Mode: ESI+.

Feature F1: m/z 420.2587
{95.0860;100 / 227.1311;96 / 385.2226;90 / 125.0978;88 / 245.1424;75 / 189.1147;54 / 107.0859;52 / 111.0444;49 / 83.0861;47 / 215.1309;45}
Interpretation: Losses from the precursor: H2O + NH3 to 385.2226. Tentative formulas, best first: C20H38NO8+, score 0.67. If C20H38NO8+: fragment formulas: 385.2226 C20H33O7+, 111.0444 C6H7O2+, 107.0859 C8H11+, 95.0860 C7H11+, 83.0861 C6H11+. RT 238 s.

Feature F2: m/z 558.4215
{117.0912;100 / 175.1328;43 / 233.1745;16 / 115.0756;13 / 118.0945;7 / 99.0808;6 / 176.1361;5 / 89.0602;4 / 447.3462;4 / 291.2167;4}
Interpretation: Tentatively PPG (9), CC(O)COC(C)COC(C)COC(C)COC(C)COC(C)COC(C)COC(C)COC(C)CO (C27H56O10, [M+NH4]+). Likely class: Organooxygen compounds. RT 252 s.
Assigned peaks: 233.1745: C12H25O4+ | 175.1328: C9H19O3+ | 117.0912: C6H13O2+ | 115.0756: C6H11O2+ | 99.0808: C6H11O+ | 89.0602: C4H9O2+
Possible structures for C27H56O10 [M+NH4]+ (probability): PPG (9), CC(O)COC(C)COC(C)COC(C)COC(C)COC(C)COC(C)COC(C)COC(C)CO, p=0.65 | something else, p=0.35

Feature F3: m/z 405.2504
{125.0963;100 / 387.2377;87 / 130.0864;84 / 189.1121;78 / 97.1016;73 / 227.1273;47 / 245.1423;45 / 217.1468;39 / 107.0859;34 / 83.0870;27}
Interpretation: Small ions: 130.0864 C6H12NO2+, 107.0859 C8H11+, 97.1016 C7H13+. RT 234 s.

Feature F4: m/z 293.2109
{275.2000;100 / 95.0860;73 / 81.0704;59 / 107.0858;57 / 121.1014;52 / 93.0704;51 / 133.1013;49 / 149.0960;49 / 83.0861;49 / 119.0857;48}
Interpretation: Losses from the precursor: H2O to 275.2000. Small ions: 149.0960 C10H13O+, 121.1014 C9H13+, 119.0857 C9H11+, 107.0858 C8H11+, 95.0860 C7H11+, 93.0704 C7H9+, 83.0861 C6H11+, 81.0704 C6H9+. RT 256 s.

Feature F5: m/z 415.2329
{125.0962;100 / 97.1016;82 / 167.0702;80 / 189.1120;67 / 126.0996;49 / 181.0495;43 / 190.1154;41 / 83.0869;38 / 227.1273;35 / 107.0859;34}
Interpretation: Tentative composition C21H35O8+. RT 244 s.
Assigned peaks: 227.1273: C12H19O4+ | 189.1120: C9H17O4+ | 181.0495: C9H9O4+ | 167.0702: C9H11O3+ | 107.0859: C8H11+ | 97.1016: C7H13+

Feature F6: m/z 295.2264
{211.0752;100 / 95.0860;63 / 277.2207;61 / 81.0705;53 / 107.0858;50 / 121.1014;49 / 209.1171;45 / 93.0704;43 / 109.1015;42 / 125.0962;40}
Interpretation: Ion C18H31O3+, likely [M+H]+ of C18H30O3; structure open. RT 262 s.
Assigned peaks: 209.1171: C12H17O3+ loss of C6H14 | 121.1014: C9H13+ | 109.1015: C8H13+ | 107.0858: C8H11+ | 95.0860: C7H11+ | 93.0704: C7H9+ | 81.0705: C6H9+

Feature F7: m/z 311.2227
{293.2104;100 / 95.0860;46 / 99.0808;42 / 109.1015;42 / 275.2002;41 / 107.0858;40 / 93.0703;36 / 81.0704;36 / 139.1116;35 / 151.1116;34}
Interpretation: Composition C18H31O4+; not identified further. RT 247 s.
Assigned peaks: 275.2002: C18H27O2+ loss of 2 H2O | 151.1116: C10H15O+ | 139.1116: C9H15O+ | 109.1015: C8H13+ | 107.0858: C8H11+ | 99.0808: C6H11O+ | 95.0860: C7H11+ | 93.0703: C7H9+ | 81.0704: C6H9+

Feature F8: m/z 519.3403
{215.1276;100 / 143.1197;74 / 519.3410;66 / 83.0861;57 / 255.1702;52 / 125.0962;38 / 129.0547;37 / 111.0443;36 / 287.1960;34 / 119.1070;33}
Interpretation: Small ions: 129.0547 C6H9O3+, 119.1070 C6H15O2+, 111.0443 C6H7O2+, 83.0861 C6H11+. RT 250 s.

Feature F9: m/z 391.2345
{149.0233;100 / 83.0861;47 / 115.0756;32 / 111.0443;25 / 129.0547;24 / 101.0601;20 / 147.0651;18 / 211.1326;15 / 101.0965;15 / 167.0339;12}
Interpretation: Small ions: 129.0547 C6H9O3+, 115.0756 C6H11O2+, 111.0443 C6H7O2+, 101.0965 C6H13O+, 101.0601 C5H9O2+, 83.0861 C6H11+. RT 258 s.

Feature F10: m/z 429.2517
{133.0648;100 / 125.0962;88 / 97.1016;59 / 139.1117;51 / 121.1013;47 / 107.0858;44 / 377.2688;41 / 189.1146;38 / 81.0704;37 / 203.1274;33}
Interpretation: Small ions: 139.1117 C9H15O+, 121.1013 C9H13+, 107.0858 C8H11+, 97.1016 C7H13+, 81.0704 C6H9+. Tentative formulas, best first: C20H37N4O4S+, score 0.08. RT 253 s.

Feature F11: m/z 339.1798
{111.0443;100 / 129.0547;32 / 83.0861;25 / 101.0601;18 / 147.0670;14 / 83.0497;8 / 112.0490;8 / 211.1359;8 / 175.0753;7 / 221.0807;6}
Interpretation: Tentative composition C18H27O6+. RT 237 s.
Assigned peaks: 221.0807: C12H13O4+ | 175.0753: C11H11O2+ | 129.0547: C6H9O3+ | 111.0443: C6H7O2+ | 101.0601: C5H9O2+ | 83.0861: C6H11+ | 83.0497: C5H7O+

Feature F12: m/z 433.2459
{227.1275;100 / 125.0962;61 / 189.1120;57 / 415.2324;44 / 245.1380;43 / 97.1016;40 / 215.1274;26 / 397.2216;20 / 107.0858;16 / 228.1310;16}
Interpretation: Likely magnesium adduct ion: MgC18H39N3O5S+. RT 246 s.

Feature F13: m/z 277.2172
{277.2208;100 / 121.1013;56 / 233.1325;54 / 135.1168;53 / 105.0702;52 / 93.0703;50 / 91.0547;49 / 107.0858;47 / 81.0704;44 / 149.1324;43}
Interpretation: Small ions: 149.1324 C11H17+, 135.1168 C10H15+, 121.1013 C9H13+, 107.0858 C8H11+, 105.0702 C8H9+, 93.0703 C7H9+, 91.0547 C7H7+, 81.0704 C6H9+. Possible markers: 91.0547 (benzyl or tropylium). RT 247 s.

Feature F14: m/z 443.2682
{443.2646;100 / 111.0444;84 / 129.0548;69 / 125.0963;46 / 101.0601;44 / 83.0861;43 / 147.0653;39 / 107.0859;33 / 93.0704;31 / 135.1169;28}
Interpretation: Small ions: 147.0653 C6H11O4+, 135.1169 C10H15+, 129.0548 C6H9O3+, 111.0444 C6H7O2+, 107.0859 C8H11+, 101.0601 C5H9O2+, 93.0704 C7H9+, 83.0861 C6H11+. Tentative formulas, best first: C21H39N4O4S+, score 0.22. RT 267 s.

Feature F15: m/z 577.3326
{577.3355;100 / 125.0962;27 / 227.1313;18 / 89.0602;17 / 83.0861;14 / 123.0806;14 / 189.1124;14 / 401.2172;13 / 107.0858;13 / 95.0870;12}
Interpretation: Small ions: 107.0858 C8H11+, 89.0602 C4H9O2+, 83.0861 C6H11+. Possible markers: 89.0602 (polyethylene glycol unit). RT 243 s.

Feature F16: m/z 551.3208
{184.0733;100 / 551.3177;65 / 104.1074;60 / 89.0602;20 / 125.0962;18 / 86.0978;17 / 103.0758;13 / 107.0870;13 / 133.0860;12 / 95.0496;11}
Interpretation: Small ions: 104.1074 C5H14NO+, 103.0758 C5H11O2+, 95.0496 C6H7O+, 89.0602 C4H9O2+. Possible markers: 104.1074 (choline), 89.0602 (polyethylene glycol unit). RT 237 s.

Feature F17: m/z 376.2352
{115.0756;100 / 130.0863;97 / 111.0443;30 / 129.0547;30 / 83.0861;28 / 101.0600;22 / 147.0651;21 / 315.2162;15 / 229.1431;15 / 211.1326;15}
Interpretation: Small ions: 130.0863 C6H12NO2+, 129.0547 C6H9O3+, 115.0756 C6H11O2+, 111.0443 C6H7O2+, 101.0600 C5H9O2+, 83.0861 C6H11+. RT 235 s.

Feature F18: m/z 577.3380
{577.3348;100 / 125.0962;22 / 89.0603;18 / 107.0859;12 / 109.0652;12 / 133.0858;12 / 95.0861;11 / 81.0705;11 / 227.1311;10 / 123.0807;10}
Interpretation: Small ions: 109.0652 C7H9O+, 107.0859 C8H11+, 95.0861 C7H11+, 89.0603 C4H9O2+, 81.0705 C6H9+. Possible markers: 89.0603 (polyethylene glycol unit). RT 238 s.

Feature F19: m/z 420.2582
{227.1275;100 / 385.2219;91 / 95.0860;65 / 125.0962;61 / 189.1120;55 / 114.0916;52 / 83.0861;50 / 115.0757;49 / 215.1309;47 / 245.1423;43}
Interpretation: Tentative composition C20H38NO8+. RT 246 s.
Assigned peaks: 385.2219: C20H33O7+ loss of H2O + NH3 | 227.1275: C12H19O4+ | 215.1309: C14H17NO+• | 189.1120: C9H17O4+ | 115.0757: C6H11O2+ | 95.0860: C7H11+ | 83.0861: C6H11+

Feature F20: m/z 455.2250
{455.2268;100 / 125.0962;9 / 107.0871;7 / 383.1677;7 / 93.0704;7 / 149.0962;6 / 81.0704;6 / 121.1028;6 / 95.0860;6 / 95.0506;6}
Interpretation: Tentative composition C21H36NaO9+. RT 246 s.
Assigned peaks: 455.2268: precursor | 383.1677: C17H28NaO8+ loss of C4H8O | 149.0962: C10H13O+ | 95.0860: C7H11+ | 93.0704: C7H9+ | 81.0704: C6H9+

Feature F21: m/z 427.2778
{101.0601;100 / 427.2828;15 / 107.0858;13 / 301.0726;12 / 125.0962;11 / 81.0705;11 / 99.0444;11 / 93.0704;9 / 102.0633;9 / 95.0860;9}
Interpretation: Small ions: 107.0858 C8H11+, 101.0601 C5H9O2+, 99.0444 C5H7O2+, 95.0860 C7H11+, 93.0704 C7H9+, 81.0705 C6H9+. RT 239 s.

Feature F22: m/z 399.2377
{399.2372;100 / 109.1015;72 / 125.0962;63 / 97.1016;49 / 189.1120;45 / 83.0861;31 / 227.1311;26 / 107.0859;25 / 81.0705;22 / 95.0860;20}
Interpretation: Ion C21H35O7+, likely [M+H]+ of C21H34O7; structure open. RT 255 s.
Assigned peaks: 399.2372: precursor | 189.1120: C9H17O4+ | 109.1015: C8H13+ | 107.0859: C8H11+ | 97.1016: C7H13+ | 95.0860: C7H11+ | 83.0861: C6H11+ | 81.0705: C6H9+

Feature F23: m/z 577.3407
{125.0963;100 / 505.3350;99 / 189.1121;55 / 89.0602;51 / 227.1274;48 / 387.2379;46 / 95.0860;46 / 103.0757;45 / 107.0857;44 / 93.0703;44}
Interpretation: Small ions: 107.0857 C8H11+, 103.0757 C5H11O2+, 95.0860 C7H11+, 93.0703 C7H9+, 89.0602 C4H9O2+. Possible markers: 89.0602 (polyethylene glycol unit). RT 255 s.

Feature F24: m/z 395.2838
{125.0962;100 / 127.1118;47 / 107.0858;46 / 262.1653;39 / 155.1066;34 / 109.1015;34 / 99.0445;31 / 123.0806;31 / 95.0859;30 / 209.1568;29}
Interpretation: Small ions: 155.1066 C9H15O2+, 127.1118 C8H15O+, 109.1015 C8H13+, 107.0858 C8H11+, 99.0445 C5H7O2+, 95.0859 C7H11+. RT 252 s.

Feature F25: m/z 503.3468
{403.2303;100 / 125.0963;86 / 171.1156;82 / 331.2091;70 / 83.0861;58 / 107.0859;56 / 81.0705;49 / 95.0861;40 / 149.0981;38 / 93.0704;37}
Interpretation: Small ions: 107.0859 C8H11+, 95.0861 C7H11+, 93.0704 C7H9+, 83.0861 C6H11+, 81.0705 C6H9+. RT 263 s.

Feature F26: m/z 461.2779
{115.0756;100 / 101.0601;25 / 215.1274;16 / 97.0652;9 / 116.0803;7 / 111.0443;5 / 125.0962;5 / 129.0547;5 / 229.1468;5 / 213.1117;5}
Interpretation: Small ions: 129.0547 C6H9O3+, 115.0756 C6H11O2+, 111.0443 C6H7O2+, 101.0601 C5H9O2+, 97.0652 C6H9O+. RT 264 s.

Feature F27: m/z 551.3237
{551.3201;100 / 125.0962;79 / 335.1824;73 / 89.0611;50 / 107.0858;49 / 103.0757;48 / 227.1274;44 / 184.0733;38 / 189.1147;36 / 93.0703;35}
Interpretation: Small ions: 107.0858 C8H11+, 103.0757 C5H11O2+, 93.0703 C7H9+. RT 255 s.

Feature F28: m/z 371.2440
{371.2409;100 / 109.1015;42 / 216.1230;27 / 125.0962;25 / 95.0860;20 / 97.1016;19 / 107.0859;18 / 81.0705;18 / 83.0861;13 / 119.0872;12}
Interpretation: Small ions: 109.1015 C8H13+, 107.0859 C8H11+, 97.1016 C7H13+, 95.0860 C7H11+, 83.0861 C6H11+, 81.0705 C6H9+. RT 247 s.

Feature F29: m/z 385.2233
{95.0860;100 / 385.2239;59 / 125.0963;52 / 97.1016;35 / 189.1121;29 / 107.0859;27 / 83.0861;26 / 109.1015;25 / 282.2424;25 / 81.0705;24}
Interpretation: Tentative composition C20H33O7+. This ion alone may not settle the call. RT 241 s.
Assigned peaks: 385.2239: precursor | 189.1121: C9H17O4+ | 109.1015: C8H13+ | 107.0859: C8H11+ | 97.1016: C7H13+ | 95.0860: C7H11+ | 83.0861: C6H11+ | 81.0705: C6H9+

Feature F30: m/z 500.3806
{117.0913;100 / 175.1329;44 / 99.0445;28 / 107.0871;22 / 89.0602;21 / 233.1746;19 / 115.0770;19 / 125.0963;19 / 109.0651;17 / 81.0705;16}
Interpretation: [M+NH4]+ of C24H50O9; a weak lead is PPG (8), CC(O)COC(C)COC(C)COC(C)COC(C)COC(C)COC(C)COC(C)CO or something close to it. RT 241 s.
Assigned peaks: 233.1746: C12H25O4+ | 175.1329: C9H19O3+ | 117.0913: C6H13O2+ | 109.0651: C7H9O+ | 99.0445: C5H7O2+ | 89.0602: C4H9O2+ | 81.0705: C6H9+
Possible structures for C24H50O9 [M+NH4]+ (probability): PPG (8), CC(O)COC(C)COC(C)COC(C)COC(C)COC(C)COC(C)COC(C)CO, p=0.22 | CC(O)COC(C)COC(C)COC(C)COCC(C)OCC(C)OCC(C)OCC(C)O, p=0.04 | OCCCOCCCOCCCOCCCOCCCOCCCOCCCOCCCO, p=0.03 | something else, p=0.71

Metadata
Source given for the study: environmental samples
Acquired on: Q Exactive
Study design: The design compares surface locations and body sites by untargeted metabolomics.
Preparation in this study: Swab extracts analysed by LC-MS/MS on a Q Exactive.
This injection: material: car surface swab
Project: MS Human habitat Group 3
Keywords: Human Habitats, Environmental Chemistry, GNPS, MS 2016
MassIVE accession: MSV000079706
